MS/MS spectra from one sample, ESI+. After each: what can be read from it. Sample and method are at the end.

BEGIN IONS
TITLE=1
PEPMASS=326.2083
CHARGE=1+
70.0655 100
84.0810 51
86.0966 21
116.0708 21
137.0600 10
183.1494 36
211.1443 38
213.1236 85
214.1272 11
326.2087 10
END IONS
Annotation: Tentatively Ile-Pro-Pro, CCC(C)C(N)C(=O)N1CCCC1C(=O)N1CCCC1C(=O)O or a related isomer (C16H27N3O4, [M+H]+). Likely class: Polypeptides. (p = 0.54). RT 73 s.
Structure candidates for C16H27N3O4 [M+H]+, most likely first: Ile-Pro-Pro, CCC(C)C(N)C(=O)N1CCCC1C(=O)N1CCCC1C(=O)O: 54%; Leu-Pro-Pro, CC(C)CC(N)C(=O)N1CCCC1C(=O)N1CCCC1C(=O)O: 13%; not listed: 33%
Fragment ions: 70.0655 C4H8N+; 84.0810 C5H10N+; 86.0966 C5H12N+; 116.0708 C5H10NO2+; 137.0600 C8H9O2+; 183.1494 C10H19N2O+; 211.1443 C11H19N2O2+; 213.1236 C10H17N2O3+; 326.2087 C16H28N3O4+ precursor

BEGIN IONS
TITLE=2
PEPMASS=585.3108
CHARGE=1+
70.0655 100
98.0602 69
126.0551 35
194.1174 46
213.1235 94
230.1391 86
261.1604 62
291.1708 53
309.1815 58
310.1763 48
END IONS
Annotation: By mass alone: 126.0551 C6H8NO2+, 98.0602 C5H8NO+, 70.0655 C4H8N+. No formula scored well. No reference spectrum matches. RT 111 s.

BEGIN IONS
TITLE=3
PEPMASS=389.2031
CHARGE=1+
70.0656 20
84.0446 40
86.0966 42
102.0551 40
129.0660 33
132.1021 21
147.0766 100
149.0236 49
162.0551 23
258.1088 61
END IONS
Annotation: Tentatively Leu-Glu-Gln, CC(C)CC(N)C(=O)NC(CCC(=O)O)C(=O)NC(CCC(N)=O)C(=O)O or a related isomer (C16H28N4O7, [M+H]+). (p = 0.50). RT 71 s.
Fragment ions: 70.0656 C4H8N+; 84.0446 C4H6NO+; 86.0966 C5H12N+; 102.0551 C4H8NO2+; 129.0660 C5H9N2O2+; 132.1021 C6H14NO2+; 147.0766 C5H11N2O3+; 149.0236 C8H5O3+; 162.0551 C9H8NO2+; 258.1088 C10H16N3O5+

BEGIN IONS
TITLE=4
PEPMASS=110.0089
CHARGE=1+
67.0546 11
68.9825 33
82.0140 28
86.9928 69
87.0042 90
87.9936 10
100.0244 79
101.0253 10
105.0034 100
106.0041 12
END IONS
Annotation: Reads as magnesium adduct ion (MgC3H4NO2+). (p = 0.96). RT 4 s.

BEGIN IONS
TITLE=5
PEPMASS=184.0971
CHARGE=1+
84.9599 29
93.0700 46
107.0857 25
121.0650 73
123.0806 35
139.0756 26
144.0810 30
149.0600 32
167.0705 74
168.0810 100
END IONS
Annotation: Ion formula probably C9H14NO3+. (p = 0.88). RT 120 s.
Fragment ions: 93.0700 C7H9+ (C2H5NO3 lost); 107.0857 C8H11+ (CH3NO3 lost); 121.0650 C8H9O+ (CH5NO2 lost); 123.0806 C8H11O+ (CH3NO2 lost); 139.0756 C8H11O2+ (CH3NO lost); 149.0600 C9H9O2+ (H2O + NH3 lost); 167.0705 C9H11O3+ (NH3 lost)

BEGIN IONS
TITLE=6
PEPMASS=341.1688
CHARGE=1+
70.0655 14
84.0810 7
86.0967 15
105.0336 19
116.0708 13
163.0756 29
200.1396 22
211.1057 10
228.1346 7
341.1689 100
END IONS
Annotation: C14H26N2NaO6+; most likely C14H26N2O6 as [M+Na]+. No structure assigned. This ion alone may not settle the call. (p = 0.84). RT 111 s.
Fragment ions: 70.0655 C4H8N+; 84.0810 C5H10N+; 86.0967 C5H12N+; 105.0336 C7H5O+; 116.0708 C5H10NO2+; 163.0756 C10H11O2+; 211.1057 C8H16N2NaO3+; 341.1689 C14H26N2NaO6+ precursor

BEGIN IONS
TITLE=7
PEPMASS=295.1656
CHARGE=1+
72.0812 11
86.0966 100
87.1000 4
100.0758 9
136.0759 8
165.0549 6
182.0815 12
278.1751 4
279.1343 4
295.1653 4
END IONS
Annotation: Likely H-Leu-Tyr-OH, CC(C)CC(N)C(=O)NC(Cc1ccc(O)cc1)C(=O)O or a close isomer (C15H22N2O4, [M+H]+). Likely class: Carboxylic acids and derivatives. (p = 0.74). RT 77 s.
Structure candidates for C15H22N2O4 [M+H]+, most likely first: H-Leu-Tyr-OH, CC(C)CC(N)C(=O)NC(Cc1ccc(O)cc1)C(=O)O: 18%; Ile-Tyr, CCC(C)C(N)C(=O)NC(Cc1ccc(O)cc1)C(=O)O: 8%; not listed: 74%
Fragment ions: 72.0812 C4H10N+; 86.0966 C5H12N+; 100.0758 C5H10NO+; 136.0759 C8H10NO+; 165.0549 C9H9O3+; 182.0815 C9H12NO3+; 279.1343 C14H19N2O4+ (CH4 lost); 295.1653 C15H23N2O4+ precursor

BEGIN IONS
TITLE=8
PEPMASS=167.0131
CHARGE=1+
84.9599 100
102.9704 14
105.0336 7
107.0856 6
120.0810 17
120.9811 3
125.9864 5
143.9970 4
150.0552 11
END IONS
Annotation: Reads as calcium adduct ion (CaC5H7N2O2+). (p = 0.86). RT 83 s.

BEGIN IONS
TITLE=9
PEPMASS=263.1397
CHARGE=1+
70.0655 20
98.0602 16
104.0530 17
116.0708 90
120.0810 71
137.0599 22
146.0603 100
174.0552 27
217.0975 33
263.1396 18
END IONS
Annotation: C14H19N2O3+; most likely C14H18N2O3 as [M+H]+. No structure assigned. This scan alone may not settle the call. (p = 0.70). RT 136 s.
Fragment ions: 70.0655 C4H8N+; 98.0602 C5H8NO+; 116.0708 C5H10NO2+; 120.0810 C8H10N+; 137.0599 C8H9O2+; 146.0603 C9H8NO+; 174.0552 C10H8NO2+ (C4H11NO lost); 217.0975 C12H13N2O2+ (C2H6O lost); 263.1396 C14H19N2O3+ precursor

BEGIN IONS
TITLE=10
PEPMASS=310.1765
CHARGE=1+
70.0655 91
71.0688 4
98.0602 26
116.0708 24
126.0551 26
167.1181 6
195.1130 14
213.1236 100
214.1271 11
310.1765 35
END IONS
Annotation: Likely Pro-Pro-Pro, O=C(O)C1CCCN1C(=O)C1CCCN1C(=O)C1CCCN1 or a close isomer (C15H23N3O4, [M+H]+). (p = 0.79). RT 35 s.
Structure candidates for C15H23N3O4 [M+H]+, most likely first: Pro-Pro-Pro, O=C(O)C1CCCN1C(=O)C1CCCN1C(=O)C1CCCN1: 79%; not listed: 21%
Fragment ions: 70.0655 C4H8N+; 98.0602 C5H8NO+; 116.0708 C5H10NO2+; 126.0551 C6H8NO2+; 167.1181 C9H15N2O+; 195.1130 C10H15N2O2+; 213.1236 C10H17N2O3+ (C5H7NO lost); 310.1765 C15H24N3O4+ precursor

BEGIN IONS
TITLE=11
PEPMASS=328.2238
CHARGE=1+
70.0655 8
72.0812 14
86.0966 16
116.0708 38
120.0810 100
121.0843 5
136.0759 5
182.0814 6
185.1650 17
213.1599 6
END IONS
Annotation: Tentatively Leu-Val-Pro, CC(C)CC(N)C(=O)NC(C(=O)N1CCCC1C(=O)O)C(C)C or a related isomer (C16H29N3O4, [M+H]+). Likely class: Carboxylic acids and derivatives. (p = 0.52). RT 122 s.
Structure candidates for C16H29N3O4 [M+H]+, most likely first: Val-Ile-Pro, CCC(C)C(NC(=O)C(N)C(C)C)C(=O)N1CCCC1C(=O)O: 15%; Val-Leu-Pro, CC(C)CC(NC(=O)C(N)C(C)C)C(=O)N1CCCC1C(=O)O: 14%; Leu-Val-Pro, CC(C)CC(N)C(=O)NC(C(=O)N1CCCC1C(=O)O)C(C)C: 8%; Ile-Val-Pro, CCC(C)C(N)C(=O)NC(C(=O)N1CCCC1C(=O)O)C(C)C: 5%; not listed: 58%
Fragment ions: 70.0655 C4H8N+; 72.0812 C4H10N+; 86.0966 C5H12N+; 116.0708 C5H10NO2+; 120.0810 C8H10N+; 136.0759 C8H10NO+; 182.0814 C9H12NO3+; 185.1650 C10H21N2O+; 213.1599 C11H21N2O2+

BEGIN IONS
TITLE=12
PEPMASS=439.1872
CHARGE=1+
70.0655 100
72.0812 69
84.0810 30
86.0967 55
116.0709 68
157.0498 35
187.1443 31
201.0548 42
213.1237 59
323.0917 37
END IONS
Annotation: C24H27N2O6+; most likely C24H26N2O6 as [M+H]+. No structure assigned. This scan alone may not settle the call. (p = 0.80). RT 145 s.
Fragment ions: 70.0655 C4H8N+; 72.0812 C4H10N+; 84.0810 C5H10N+; 86.0967 C5H12N+; 116.0709 C5H10NO2+; 157.0498 C7H9O4+; 187.1443 C9H19N2O2+; 201.0548 C12H9O3+; 213.1237 C10H17N2O3+; 323.0917 C19H15O5+

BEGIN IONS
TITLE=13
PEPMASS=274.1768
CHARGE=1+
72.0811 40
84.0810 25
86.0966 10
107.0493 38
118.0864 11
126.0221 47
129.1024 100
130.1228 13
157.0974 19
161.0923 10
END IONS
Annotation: C12H24N3O4+; most likely C12H23N3O4 as [M+H]+. No structure assigned. This scan alone may not settle the call. (p = 0.72). RT 49 s.
Fragment ions: 72.0811 C4H10N+; 84.0810 C5H10N+; 86.0966 C5H12N+; 107.0493 C7H7O+; 118.0864 C5H12NO2+; 129.1024 C6H13N2O+; 130.1228 C7H16NO+; 157.0974 C7H13N2O2+; 161.0923 C6H13N2O3+

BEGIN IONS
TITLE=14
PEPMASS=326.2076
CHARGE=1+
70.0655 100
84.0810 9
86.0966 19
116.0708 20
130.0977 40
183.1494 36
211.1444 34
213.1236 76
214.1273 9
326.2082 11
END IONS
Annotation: Tentatively Ile-Pro-Pro, CCC(C)C(N)C(=O)N1CCCC1C(=O)N1CCCC1C(=O)O or a related isomer (C16H27N3O4, [M+H]+). Likely class: Polypeptides. (p = 0.54). RT 60 s.
Structure candidates for C16H27N3O4 [M+H]+, most likely first: Ile-Pro-Pro, CCC(C)C(N)C(=O)N1CCCC1C(=O)N1CCCC1C(=O)O: 54%; Leu-Pro-Pro, CC(C)CC(N)C(=O)N1CCCC1C(=O)N1CCCC1C(=O)O: 13%; not listed: 33%
Fragment ions: 70.0655 C4H8N+; 84.0810 C5H10N+; 86.0966 C5H12N+; 116.0708 C5H10NO2+; 130.0977 C5H12N3O+; 183.1494 C10H19N2O+; 211.1444 C11H19N2O2+; 213.1236 C10H17N2O3+; 326.2082 C16H28N3O4+ precursor

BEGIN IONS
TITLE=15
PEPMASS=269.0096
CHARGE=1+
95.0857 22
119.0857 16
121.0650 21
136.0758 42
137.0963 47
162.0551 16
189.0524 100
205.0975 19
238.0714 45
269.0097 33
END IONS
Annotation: Precursor loses SO3 to 189.0524. No formula scored well. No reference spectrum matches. RT 107 s.

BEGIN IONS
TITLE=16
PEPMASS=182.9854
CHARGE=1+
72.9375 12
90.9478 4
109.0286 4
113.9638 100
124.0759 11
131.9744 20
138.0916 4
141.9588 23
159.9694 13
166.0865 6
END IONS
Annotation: Reads as inorganic or metal-containing ion. (p = 0.80). RT 93 s.

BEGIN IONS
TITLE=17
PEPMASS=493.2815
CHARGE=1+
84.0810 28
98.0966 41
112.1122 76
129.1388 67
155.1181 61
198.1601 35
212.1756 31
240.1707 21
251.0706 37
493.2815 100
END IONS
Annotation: Tentatively O=C1C2c3cc(ccc3OC2c2ccc(O)cc2)C2CC(O)=NCCCN1CCCCNCCCN2 or a related isomer (C28H36N4O4, [M+H]+). (p = 0.52). RT 92 s.
Structure candidates for C28H36N4O4 [M+H]+, most likely first: O=C1C2c3cc(ccc3OC2c2ccc(O)cc2)C2CC(O)=NCCCN1CCCCNCCCN2: 42%; O=C1CC2NCCCNCCCCN(CCCN1)C(=O)C1c3c(cccc32)OC1c1ccc(O)cc1: 13%; O=C1CC2NCCCNCCCCN(CCCN1)C(=O)C=Cc1ccc(O)c(c1)Oc1ccc2cc1: 6%; not listed: 39%
Fragment ions: 84.0810 C5H10N+; 98.0966 C6H12N+; 112.1122 C7H14N+; 129.1388 C7H17N2+; 155.1181 C8H15N2O+; 198.1601 C10H20N3O+; 212.1756 C11H22N3O+; 240.1707 C12H22N3O2+; 251.0706 C16H11O3+; 493.2815 C28H37N4O4+ precursor

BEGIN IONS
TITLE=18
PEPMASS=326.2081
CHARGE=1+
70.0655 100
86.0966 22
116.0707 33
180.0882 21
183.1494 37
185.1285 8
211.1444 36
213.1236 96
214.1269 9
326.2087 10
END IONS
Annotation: Tentatively Ile-Pro-Pro, CCC(C)C(N)C(=O)N1CCCC1C(=O)N1CCCC1C(=O)O or a related isomer (C16H27N3O4, [M+H]+). (p = 0.54). RT 83 s.
Structure candidates for C16H27N3O4 [M+H]+, most likely first: Ile-Pro-Pro, CCC(C)C(N)C(=O)N1CCCC1C(=O)N1CCCC1C(=O)O: 54%; Leu-Pro-Pro, CC(C)CC(N)C(=O)N1CCCC1C(=O)N1CCCC1C(=O)O: 13%; not listed: 33%
Fragment ions: 70.0655 C4H8N+; 86.0966 C5H12N+; 116.0707 C5H10NO2+; 183.1494 C10H19N2O+; 185.1285 C9H17N2O2+; 211.1444 C11H19N2O2+; 213.1236 C10H17N2O3+; 326.2087 C16H28N3O4+ precursor

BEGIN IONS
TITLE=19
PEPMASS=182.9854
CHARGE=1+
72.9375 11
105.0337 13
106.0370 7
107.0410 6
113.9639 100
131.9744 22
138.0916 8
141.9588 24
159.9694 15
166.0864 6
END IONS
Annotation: Reads as inorganic or metal-containing ion. (p = 0.80). RT 105 s.

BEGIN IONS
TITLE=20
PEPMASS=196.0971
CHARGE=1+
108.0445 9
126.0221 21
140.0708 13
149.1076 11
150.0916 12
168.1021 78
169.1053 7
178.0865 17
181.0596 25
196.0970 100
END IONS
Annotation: C10H14NO3+; most likely C10H13NO3 as [M+H]+. No structure assigned. (p = 0.72). RT 28 s.
Fragment ions: 108.0445 C6H6NO+ (C4H8O2 lost); 140.0708 C7H10NO2+ (C3H4O lost); 150.0916 C9H12NO+ (CH2O2 lost); 168.1021 C9H14NO2+ (CO lost); 178.0865 C10H12NO2+ (H2O lost); 196.0970 C10H14NO3+ precursor

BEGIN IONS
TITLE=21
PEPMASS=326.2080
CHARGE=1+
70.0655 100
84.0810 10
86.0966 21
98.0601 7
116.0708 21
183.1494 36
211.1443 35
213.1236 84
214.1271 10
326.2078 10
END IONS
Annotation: Tentatively Ile-Pro-Pro, CCC(C)C(N)C(=O)N1CCCC1C(=O)N1CCCC1C(=O)O or a related isomer (C16H27N3O4, [M+H]+). Likely class: Polypeptides. (p = 0.55). RT 49 s.
Structure candidates for C16H27N3O4 [M+H]+, most likely first: Ile-Pro-Pro, CCC(C)C(N)C(=O)N1CCCC1C(=O)N1CCCC1C(=O)O: 55%; Leu-Pro-Pro, CC(C)CC(N)C(=O)N1CCCC1C(=O)N1CCCC1C(=O)O: 13%; not listed: 32%
Fragment ions: 70.0655 C4H8N+; 84.0810 C5H10N+; 86.0966 C5H12N+; 98.0601 C5H8NO+; 116.0708 C5H10NO2+; 183.1494 C10H19N2O+; 211.1443 C11H19N2O2+; 213.1236 C10H17N2O3+; 326.2078 C16H28N3O4+ precursor

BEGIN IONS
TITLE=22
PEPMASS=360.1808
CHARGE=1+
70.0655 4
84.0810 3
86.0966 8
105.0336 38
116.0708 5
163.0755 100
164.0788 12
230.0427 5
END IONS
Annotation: [M+NH4]+ of C20H22O5; best candidate, uncertain: Di(propylene glycol) dibenzoate, CC(COCC(C)OC(=O)c1ccccc1)OC(=O)c1ccccc1. Likely class: Benzene and substituted derivatives. (p = 0.61). RT 96 s.
Structure candidates for C20H22O5 [M+NH4]+, most likely first: Di(propylene glycol) dibenzoate, CC(COCC(C)OC(=O)c1ccccc1)OC(=O)c1ccccc1: 61%; 2-(2-benzoyloxypropoxy)propyl benzoate, CC(COC(=O)c1ccccc1)OCC(C)OC(=O)c1ccccc1: 14%; 2-(1-benzoyloxypropan-2-yloxy)propyl benzoate, CC(COC(=O)c1ccccc1)OC(C)COC(=O)c1ccccc1: 6%; 3-(3-benzoyloxypropoxy)propyl benzoate, O=C(OCCCOCCCOC(=O)c1ccccc1)c1ccccc1: 4%; not listed: 15%
Fragment ions: 105.0336 C7H5O+; 163.0755 C10H11O2+

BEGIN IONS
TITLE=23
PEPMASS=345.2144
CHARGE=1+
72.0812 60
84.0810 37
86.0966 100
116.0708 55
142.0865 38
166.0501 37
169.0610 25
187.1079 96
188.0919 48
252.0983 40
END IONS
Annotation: Ion formula probably C15H29N4O5+. This scan alone may not settle the call. (p = 0.69). RT 123 s.
Fragment ions: 72.0812 C4H10N+; 84.0810 C5H10N+; 86.0966 C5H12N+; 116.0708 C5H10NO2+; 142.0865 C7H12NO2+; 166.0501 C8H8NO3+; 169.0610 C7H9N2O3+; 187.1079 C8H15N2O3+; 188.0919 C8H14NO4+

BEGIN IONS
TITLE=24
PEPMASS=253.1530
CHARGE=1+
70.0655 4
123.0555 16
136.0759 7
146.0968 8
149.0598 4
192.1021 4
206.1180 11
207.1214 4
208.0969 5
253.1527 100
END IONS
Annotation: C11H22N2NaO3+; most likely C11H22N2O3 as [M+Na]+. No structure assigned. This ion alone may not settle the call. (p = 0.79). RT 87 s.
Fragment ions: 70.0655 C4H8N+; 123.0555 C6H7N2O+; 136.0759 C8H10NO+; 146.0968 C10H12N+; 253.1527 C11H22N2NaO3+ precursor

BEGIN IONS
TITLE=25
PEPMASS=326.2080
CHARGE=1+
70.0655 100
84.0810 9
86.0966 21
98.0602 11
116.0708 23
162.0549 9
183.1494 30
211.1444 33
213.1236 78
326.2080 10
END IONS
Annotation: Tentatively Ile-Pro-Pro, CCC(C)C(N)C(=O)N1CCCC1C(=O)N1CCCC1C(=O)O or a related isomer (C16H27N3O4, [M+H]+). (p = 0.54). RT 98 s.
Structure candidates for C16H27N3O4 [M+H]+, most likely first: Ile-Pro-Pro, CCC(C)C(N)C(=O)N1CCCC1C(=O)N1CCCC1C(=O)O: 54%; Leu-Pro-Pro, CC(C)CC(N)C(=O)N1CCCC1C(=O)N1CCCC1C(=O)O: 13%; not listed: 33%
Fragment ions: 70.0655 C4H8N+; 84.0810 C5H10N+; 86.0966 C5H12N+; 98.0602 C5H8NO+; 116.0708 C5H10NO2+; 162.0549 C9H8NO2+; 183.1494 C10H19N2O+; 211.1444 C11H19N2O2+; 213.1236 C10H17N2O3+; 326.2080 C16H28N3O4+ precursor

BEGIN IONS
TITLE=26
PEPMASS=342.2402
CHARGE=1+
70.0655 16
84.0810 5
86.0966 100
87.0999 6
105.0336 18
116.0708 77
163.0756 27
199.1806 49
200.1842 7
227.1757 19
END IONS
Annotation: Tentatively Ile-Ile-Pro, CCC(C)C(N)C(=O)NC(C(=O)N1CCCC1C(=O)O)C(C)CC or a related isomer (C17H31N3O4, [M+H]+). Likely class: Carboxylic acids and derivatives. (p = 0.52). RT 132 s.
Structure candidates for C17H31N3O4 [M+H]+, most likely first: Ile-Ile-Pro, CCC(C)C(N)C(=O)NC(C(=O)N1CCCC1C(=O)O)C(C)CC: 25%; Ile-Leu-Pro, CCC(C)C(N)C(=O)NC(CC(C)C)C(=O)N1CCCC1C(=O)O: 8%; Leu-Ile-Pro, CCC(C)C(NC(=O)C(N)CC(C)C)C(=O)N1CCCC1C(=O)O: 5%; Leu-Leu-Pro, CC(C)CC(N)C(=O)NC(CC(C)C)C(=O)N1CCCC1C(=O)O: 5%; not listed: 57%
Fragment ions: 70.0655 C4H8N+; 84.0810 C5H10N+; 86.0966 C5H12N+; 105.0336 C7H5O+; 116.0708 C5H10NO2+; 163.0756 C10H11O2+; 199.1806 C11H23N2O+; 227.1757 C12H23N2O2+

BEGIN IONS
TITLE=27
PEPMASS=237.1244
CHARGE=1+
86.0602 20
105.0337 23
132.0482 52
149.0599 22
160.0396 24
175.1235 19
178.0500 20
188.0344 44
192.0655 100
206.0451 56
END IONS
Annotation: Ion formula probably C12H17N2O3+. (p = 0.70). RT 50 s.
Fragment ions: 86.0602 C4H8NO+; 105.0337 C7H5O+; 149.0599 C9H9O2+ (C3H8N2O lost); 160.0396 C9H6NO2+ (C3H11NO lost); 175.1235 C11H15N2+ (CH2O3 lost); 178.0500 C9H8NO3+ (C3H9N lost); 192.0655 C10H10NO3+ (C2H7N lost)

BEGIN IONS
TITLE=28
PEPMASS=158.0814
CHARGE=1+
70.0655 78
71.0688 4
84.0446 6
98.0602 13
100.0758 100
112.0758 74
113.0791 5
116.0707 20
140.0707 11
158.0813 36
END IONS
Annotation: [M+H]+ of C7H11NO3; best candidate, uncertain: N-acetylproline, CC(=O)N1CCCC1C(=O)O. (p = 0.65). RT 32 s.
Structure candidates for C7H11NO3 [M+H]+, most likely first: N-acetylproline, CC(=O)N1CCCC1C(=O)O: 65%; not listed: 35%
Fragment ions: 70.0655 C4H8N+ (C3H4O3 lost); 84.0446 C4H6NO+ (C3H6O2 lost); 98.0602 C5H8NO+ (C2H4O2 lost); 100.0758 C5H10NO+ (C2H2O2 lost); 112.0758 C6H10NO+ (CH2O2 lost); 116.0707 C5H10NO2+ (C2H2O lost); 140.0707 C7H10NO2+ (H2O lost); 158.0813 C7H12NO3+ precursor

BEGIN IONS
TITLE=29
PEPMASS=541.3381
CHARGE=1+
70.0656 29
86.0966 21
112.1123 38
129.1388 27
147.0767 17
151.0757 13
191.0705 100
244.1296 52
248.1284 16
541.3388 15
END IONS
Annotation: C30H45N4O5+; most likely C30H44N4O5 as [M+H]+. No structure assigned. (p = 0.86). RT 141 s.
Fragment ions: 70.0656 C4H8N+; 86.0966 C5H12N+; 112.1123 C7H14N+; 129.1388 C7H17N2+; 147.0767 C5H11N2O3+; 151.0757 C9H11O2+; 191.0705 C11H11O3+; 244.1296 C10H18N3O4+; 248.1284 C14H18NO3+; 541.3388 C30H45N4O5+ precursor

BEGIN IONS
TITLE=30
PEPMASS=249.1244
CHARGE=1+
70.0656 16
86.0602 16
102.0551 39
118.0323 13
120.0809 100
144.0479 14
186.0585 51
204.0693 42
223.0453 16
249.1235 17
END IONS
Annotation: C13H17N2O3+; most likely C13H16N2O3 as [M+H]+. No structure assigned. This scan alone may not settle the call. (p = 0.70). RT 86 s.
Fragment ions: 70.0656 C4H8N+; 86.0602 C4H8NO+; 102.0551 C4H8NO2+; 120.0809 C8H10N+; 249.1235 C13H17N2O3+ precursor

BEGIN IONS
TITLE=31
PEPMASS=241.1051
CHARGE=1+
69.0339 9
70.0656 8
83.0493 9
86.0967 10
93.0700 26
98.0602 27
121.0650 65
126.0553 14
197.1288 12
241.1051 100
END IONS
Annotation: By mass alone: 98.0602 C5H8NO+, 86.0967 C5H12N+, 83.0493 C5H7O+, 70.0656 C4H8N+, 69.0339 C4H5O+. No formula scored well. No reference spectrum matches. RT 94 s.

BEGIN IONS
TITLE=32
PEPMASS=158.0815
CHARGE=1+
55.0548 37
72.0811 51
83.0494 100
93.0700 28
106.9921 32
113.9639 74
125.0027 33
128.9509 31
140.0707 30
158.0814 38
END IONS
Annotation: C7H12NO3+; most likely C7H11NO3 as [M+H]+. No structure assigned. RT 57 s.

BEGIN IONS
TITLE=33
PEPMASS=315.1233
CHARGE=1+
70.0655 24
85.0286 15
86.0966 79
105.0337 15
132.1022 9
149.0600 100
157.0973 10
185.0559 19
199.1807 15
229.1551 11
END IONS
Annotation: By mass alone: 157.0973 C7H13N2O2+, 132.1022 C6H14NO2+, 86.0966 C5H12N+, 85.0286 C4H5O2+, 70.0655 C4H8N+. No formula scored well. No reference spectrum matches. RT 80 s.

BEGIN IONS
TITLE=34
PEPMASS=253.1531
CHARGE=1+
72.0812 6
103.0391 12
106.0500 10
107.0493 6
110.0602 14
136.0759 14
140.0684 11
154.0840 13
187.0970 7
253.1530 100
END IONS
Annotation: By mass alone: 136.0759 C8H10NO+, 110.0602 C6H8NO+, 107.0493 C7H7O+, 106.0500 C3H8NO3+, 103.0391 C4H7O3+, 72.0812 C4H10N+. No formula scored well. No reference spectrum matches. RT 68 s.

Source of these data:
Organism or sample type: Mus musculus
Instrument: Q Exactive
Method: C18 positive mode DDA Q Exactive
Material: feces
Project: Maternal Infant Mouse Antibiotics
